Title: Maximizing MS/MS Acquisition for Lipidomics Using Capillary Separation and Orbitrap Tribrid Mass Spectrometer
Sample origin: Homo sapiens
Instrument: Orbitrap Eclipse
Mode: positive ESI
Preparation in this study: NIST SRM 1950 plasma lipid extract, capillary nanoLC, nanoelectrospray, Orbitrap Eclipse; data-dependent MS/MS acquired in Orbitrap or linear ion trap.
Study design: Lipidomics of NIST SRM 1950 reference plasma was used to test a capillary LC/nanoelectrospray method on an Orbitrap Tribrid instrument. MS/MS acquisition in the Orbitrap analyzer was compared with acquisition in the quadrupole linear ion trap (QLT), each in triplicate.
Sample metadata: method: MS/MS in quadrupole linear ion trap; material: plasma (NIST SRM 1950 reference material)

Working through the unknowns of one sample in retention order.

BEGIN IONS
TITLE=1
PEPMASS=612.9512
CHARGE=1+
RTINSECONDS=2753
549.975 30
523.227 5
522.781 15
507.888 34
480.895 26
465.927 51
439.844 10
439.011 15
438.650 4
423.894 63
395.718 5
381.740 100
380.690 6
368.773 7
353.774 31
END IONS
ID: Likely inorganic or metal-containing ion.

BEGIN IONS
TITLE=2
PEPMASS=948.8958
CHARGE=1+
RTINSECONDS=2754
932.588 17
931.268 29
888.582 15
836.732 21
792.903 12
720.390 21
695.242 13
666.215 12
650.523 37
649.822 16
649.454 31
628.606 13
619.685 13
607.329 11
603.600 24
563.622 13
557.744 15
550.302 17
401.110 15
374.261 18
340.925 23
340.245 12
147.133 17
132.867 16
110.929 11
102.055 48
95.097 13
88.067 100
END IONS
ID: Tentative composition C60H118NO6+. Much of the strong signal is not assigned to this ion.

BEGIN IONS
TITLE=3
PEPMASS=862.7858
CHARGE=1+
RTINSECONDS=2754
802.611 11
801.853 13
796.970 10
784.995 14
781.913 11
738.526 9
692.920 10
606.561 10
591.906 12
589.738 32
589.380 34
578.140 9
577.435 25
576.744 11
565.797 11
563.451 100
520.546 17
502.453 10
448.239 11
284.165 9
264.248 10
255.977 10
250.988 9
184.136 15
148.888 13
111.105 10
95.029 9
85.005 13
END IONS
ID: Tentative composition C54H104NO6+. Much of the strong signal is not assigned to this ion.

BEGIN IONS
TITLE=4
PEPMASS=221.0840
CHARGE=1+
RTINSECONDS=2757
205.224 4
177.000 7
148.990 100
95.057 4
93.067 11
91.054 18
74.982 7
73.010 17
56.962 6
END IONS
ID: Formula candidates: C9H17O4S+ (34% of fragment height).

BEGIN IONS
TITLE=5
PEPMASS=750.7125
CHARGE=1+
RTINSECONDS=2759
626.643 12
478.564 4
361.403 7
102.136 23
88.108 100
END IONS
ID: Tentative composition C51H92NO2+. Much of the strong signal is not assigned to this ion.

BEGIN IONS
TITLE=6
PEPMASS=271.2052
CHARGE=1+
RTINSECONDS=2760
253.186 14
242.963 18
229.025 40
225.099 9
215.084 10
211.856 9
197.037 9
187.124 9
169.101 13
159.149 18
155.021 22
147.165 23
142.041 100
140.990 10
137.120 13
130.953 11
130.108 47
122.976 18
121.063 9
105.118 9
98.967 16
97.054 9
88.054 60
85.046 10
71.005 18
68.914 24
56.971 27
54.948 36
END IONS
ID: Unknown.

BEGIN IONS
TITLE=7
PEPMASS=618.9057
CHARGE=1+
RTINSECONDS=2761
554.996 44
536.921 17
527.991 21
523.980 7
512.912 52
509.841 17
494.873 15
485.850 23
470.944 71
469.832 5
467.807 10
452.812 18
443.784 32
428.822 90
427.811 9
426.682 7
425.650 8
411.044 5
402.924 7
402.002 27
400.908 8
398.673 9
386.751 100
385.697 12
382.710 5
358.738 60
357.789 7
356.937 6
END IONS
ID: Likely inorganic or metal-containing ion.

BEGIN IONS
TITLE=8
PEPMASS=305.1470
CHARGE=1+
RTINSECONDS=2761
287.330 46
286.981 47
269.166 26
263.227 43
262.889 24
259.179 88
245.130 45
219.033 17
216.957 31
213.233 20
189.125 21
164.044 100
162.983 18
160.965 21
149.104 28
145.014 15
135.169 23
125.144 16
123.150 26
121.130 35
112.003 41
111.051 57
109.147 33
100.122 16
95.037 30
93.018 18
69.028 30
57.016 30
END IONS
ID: Tentative composition C14H22N2NaO4+. This ion alone may not settle the call. Much of the strong signal is not assigned to this ion.

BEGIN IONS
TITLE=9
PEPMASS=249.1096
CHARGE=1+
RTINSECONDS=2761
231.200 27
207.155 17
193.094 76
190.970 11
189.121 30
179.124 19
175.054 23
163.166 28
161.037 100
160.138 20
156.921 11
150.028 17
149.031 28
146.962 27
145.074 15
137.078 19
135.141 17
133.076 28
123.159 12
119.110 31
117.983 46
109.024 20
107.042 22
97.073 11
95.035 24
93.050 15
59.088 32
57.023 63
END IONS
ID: Ion formula C12H18NaO4+; adduct and structure open. This ion alone may not settle the call. Much of the strong signal is not assigned to this ion.

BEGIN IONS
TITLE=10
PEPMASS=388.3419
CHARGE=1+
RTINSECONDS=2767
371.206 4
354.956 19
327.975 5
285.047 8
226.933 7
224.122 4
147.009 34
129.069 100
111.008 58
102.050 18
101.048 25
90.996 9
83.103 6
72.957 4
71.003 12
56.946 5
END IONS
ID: Tentative composition C22H46NO4+.

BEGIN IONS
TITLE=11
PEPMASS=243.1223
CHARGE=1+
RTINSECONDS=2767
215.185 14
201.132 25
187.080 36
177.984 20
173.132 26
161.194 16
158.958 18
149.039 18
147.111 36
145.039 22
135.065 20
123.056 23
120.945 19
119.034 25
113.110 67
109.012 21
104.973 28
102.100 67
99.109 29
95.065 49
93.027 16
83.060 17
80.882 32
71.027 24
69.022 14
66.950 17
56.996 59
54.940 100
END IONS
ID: Unassigned.

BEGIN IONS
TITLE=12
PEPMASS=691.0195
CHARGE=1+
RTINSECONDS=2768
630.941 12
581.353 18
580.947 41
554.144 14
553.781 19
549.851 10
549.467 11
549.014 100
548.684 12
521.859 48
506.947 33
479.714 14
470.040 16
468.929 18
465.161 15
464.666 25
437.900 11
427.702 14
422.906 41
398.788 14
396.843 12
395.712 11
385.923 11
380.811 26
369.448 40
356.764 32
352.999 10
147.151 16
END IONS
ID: Likely inorganic or metal-containing ion.

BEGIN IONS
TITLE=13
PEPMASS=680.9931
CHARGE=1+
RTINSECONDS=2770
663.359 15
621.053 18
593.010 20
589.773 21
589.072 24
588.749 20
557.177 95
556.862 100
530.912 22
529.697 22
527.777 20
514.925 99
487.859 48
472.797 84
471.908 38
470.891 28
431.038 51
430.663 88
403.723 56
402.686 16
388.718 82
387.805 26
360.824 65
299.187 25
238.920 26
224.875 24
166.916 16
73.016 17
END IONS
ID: Likely inorganic or metal-containing ion.

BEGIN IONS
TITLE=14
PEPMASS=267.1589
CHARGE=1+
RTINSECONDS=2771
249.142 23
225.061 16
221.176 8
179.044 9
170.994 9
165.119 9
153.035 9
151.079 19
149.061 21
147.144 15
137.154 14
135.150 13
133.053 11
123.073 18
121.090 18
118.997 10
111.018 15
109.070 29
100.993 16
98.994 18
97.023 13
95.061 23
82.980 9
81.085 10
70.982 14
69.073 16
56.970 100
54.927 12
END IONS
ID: Tentative composition C15H23O4+. Much of the strong signal is not assigned to this ion.

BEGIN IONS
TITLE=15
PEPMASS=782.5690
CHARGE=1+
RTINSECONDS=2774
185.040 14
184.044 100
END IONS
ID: Tentative composition C44H81NO8P+.
